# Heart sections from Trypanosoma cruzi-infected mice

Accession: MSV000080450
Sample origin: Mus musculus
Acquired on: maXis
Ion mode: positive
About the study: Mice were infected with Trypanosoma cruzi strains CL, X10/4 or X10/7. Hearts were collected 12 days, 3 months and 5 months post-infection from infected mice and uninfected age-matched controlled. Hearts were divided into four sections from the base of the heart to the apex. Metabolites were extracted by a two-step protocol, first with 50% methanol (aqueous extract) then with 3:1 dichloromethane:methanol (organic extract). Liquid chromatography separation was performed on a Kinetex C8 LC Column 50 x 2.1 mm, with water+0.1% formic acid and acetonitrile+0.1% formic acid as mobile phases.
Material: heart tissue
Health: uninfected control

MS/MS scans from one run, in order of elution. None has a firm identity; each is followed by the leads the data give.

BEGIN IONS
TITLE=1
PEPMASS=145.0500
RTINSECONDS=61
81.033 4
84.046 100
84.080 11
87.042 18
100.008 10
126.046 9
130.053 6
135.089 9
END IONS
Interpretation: Low-mass fragments fit 84.080 C5H10N+, 84.046 C4H6NO+. Commonly read as 84.046 (glutamate or glutamine fragment), though other structures fit.

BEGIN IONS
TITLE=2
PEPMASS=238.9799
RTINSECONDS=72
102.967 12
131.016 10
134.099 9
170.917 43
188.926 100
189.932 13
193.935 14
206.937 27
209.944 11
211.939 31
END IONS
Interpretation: Mass differences fit C5H8 to 170.917.

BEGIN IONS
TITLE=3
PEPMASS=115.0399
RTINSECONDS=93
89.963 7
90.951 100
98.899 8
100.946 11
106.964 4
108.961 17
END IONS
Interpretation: Reads as inorganic or metal-containing ion. Confidence 0.80.

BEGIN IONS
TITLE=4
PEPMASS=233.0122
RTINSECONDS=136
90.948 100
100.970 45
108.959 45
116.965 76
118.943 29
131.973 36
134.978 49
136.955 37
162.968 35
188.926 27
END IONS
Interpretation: Mass differences fit C5H8O4 to 100.970.

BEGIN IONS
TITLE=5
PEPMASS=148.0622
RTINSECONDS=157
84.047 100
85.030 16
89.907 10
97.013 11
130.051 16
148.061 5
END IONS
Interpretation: Mass differences fit H2O to 130.051, CH2O2 + H2O to 84.047. Low-mass fragments fit 85.030 C4H5O2+.

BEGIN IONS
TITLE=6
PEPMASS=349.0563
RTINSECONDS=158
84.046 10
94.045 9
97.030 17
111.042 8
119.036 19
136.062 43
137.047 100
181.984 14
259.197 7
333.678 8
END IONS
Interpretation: Tentatively Inosine-5'-monophosphate, O=c1nc[nH]c2c1ncn2C1OC(COP(=O)(O)O)C(O)C1O or a related isomer (C10H13N4O8P, [M+H]+). Confidence 0.56.
Structure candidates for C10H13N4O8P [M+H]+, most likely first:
Inosine-5'-monophosphate, O=c1nc[nH]c2c1ncn2C1OC(COP(=O)(O)O)C(O)C1O: 0.36
O=P(O)(O)OCC1OC(n2cnc3nc(O)ncc32)C(O)C1O: 0.18
inosine 3'-monophosphate, O=P(O)(O)OC1C(CO)OC(n2cnc3c(O)ncnc32)C1O: 0.07
Inosine 2'-phosphate, O=c1nc[nH]c2c1ncn2C1OC(CO)C(O)C1OP(=O)(O)O: 0.03
not listed: 0.36

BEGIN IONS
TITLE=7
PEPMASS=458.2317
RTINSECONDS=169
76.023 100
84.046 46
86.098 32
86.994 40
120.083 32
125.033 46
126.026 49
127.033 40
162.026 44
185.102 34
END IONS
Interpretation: Low-mass fragments fit 86.098 C5H12N+, 84.046 C4H6NO+. Commonly read as 84.046 (glutamate or glutamine fragment), though other structures fit.

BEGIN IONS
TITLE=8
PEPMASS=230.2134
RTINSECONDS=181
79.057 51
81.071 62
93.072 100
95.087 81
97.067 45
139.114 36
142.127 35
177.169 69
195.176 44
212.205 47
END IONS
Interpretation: Mass differences fit H2O + NH3 to 195.176. Ion formula C13H28NO2+; adduct and structure open. This scan alone may not settle the call. Some main peaks are unassigned, so the spectrum may be mixed.

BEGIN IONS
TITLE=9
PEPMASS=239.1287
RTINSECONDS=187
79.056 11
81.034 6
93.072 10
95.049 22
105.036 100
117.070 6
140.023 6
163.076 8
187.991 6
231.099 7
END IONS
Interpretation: Best ion formula, uncertain: C13H19O4+. Some main peaks are unassigned, so the spectrum may be mixed.

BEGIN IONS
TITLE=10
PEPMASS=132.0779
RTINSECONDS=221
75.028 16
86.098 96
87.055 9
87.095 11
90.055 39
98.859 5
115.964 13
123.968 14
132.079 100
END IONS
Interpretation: Low-mass fragments fit 90.055 C3H8NO2+, 87.055 C3H7N2O+.

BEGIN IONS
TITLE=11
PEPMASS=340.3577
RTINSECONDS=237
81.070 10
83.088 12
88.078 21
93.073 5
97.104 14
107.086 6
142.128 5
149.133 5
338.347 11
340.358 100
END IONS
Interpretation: Low-mass fragments fit 107.086 C8H11+, 81.070 C6H9+.

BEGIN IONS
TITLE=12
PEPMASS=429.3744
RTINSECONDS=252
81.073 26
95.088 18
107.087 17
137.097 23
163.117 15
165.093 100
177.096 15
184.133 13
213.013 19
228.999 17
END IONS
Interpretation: Best ion formula, uncertain: C29H49O2+. Some main peaks are unassigned, so the spectrum may be mixed.

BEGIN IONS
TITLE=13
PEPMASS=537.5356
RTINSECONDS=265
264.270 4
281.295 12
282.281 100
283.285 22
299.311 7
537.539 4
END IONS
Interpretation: Tentatively N-[2-(hexadecanoylamino)ethyl]hexadecanamide, CCCCCCCCCCCCCCCC(=O)NCCNC(=O)CCCCCCCCCCCCCCC or a related isomer (C34H68N2O2, [M+H]+). Likely class: Fatty Acyls. Confidence 0.67.
Structure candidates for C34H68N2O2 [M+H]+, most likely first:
N-[2-(hexadecanoylamino)ethyl]hexadecanamide, CCCCCCCCCCCCCCCC(=O)NCCNC(=O)CCCCCCCCCCCCCCC: 0.67
not listed: 0.33

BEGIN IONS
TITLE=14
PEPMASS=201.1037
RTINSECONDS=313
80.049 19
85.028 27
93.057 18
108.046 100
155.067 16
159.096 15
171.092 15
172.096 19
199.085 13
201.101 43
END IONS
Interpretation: Mass differences fit CH2O to 171.092. Assigned ions: 171.092 C11H11N2+, 108.046 C6H6NO+, 80.049 C5H6N+. [M+H]+ of C12H12N2O; best candidate, uncertain: 4,4`-Oxydianiline, Nc1ccc(Oc2ccc(N)cc2)cc1. Confidence 0.64.
Structure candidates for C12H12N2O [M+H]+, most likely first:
4,4`-Oxydianiline, Nc1ccc(Oc2ccc(N)cc2)cc1: 0.64
not listed: 0.36

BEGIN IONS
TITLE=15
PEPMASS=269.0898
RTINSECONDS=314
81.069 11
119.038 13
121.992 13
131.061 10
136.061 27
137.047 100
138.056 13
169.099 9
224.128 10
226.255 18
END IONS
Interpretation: Mass differences fit C5H8O4 to 137.047. Fragment formulas: 138.056 C7H8NO2+, 136.061 C4H10NO4+. Likely formula C10H12N4O5 ([M+H]+, ion C10H13N4O5+). Likely class: Purine nucleosides. Confidence 0.89.
Structure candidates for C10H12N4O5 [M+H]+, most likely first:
Allopurinol riboside, OCC1OC(n2ncc3c(O)ncnc32)C(O)C1O: 0.23
Inosine, O=c1nc[nH]c2c1ncn2C1OC(CO)C(O)C1O: 0.11
not listed: 0.66

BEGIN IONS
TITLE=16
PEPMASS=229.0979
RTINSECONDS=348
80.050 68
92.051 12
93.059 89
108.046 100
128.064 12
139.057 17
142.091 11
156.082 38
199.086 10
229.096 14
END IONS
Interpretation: Mass differences fit CH2O to 199.086. Fragments: 156.082 C11H10N+, 108.046 C6H6NO+, 80.050 C5H6N+. Likely formula C13H12N2O2 ([M+H]+, ion C13H13N2O2+). Likely class: Benzene and substituted derivatives. Confidence 0.87.
Structure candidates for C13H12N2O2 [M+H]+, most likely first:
N-[4-(4-aminophenoxy)phenyl]formamide, Nc1ccc(Oc2ccc(NC=O)cc2)cc1 (in silico): 0.14
not listed: 0.86

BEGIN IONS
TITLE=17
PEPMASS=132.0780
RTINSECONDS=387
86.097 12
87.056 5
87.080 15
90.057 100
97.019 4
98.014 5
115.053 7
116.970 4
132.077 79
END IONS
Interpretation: Low-mass fragments fit 87.056 C3H7N2O+.

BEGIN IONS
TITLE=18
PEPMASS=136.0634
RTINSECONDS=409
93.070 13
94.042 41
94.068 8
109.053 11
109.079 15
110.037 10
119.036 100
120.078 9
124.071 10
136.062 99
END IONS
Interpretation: Mass differences fit NH3 to 119.036, HCN to 109.053. Best ion formula, uncertain: C3H11N3OP+. Possibly formed in the source. Confidence 0.60.

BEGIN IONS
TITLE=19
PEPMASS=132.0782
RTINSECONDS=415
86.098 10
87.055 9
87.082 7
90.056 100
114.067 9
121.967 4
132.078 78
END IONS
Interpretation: Low-mass fragments fit 90.056 C3H8NO2+, 87.082 C5H11O+. Ranked ion formulas (unconfirmed): C4H10N3O2+, score 0.32. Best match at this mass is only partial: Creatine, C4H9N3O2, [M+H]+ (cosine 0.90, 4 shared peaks).

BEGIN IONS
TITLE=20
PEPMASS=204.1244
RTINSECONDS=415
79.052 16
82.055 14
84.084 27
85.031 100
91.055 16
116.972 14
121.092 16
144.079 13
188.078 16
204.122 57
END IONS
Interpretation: Best ion formula, uncertain: C9H18NO4+. Some main peaks are unassigned, so the spectrum may be mixed.
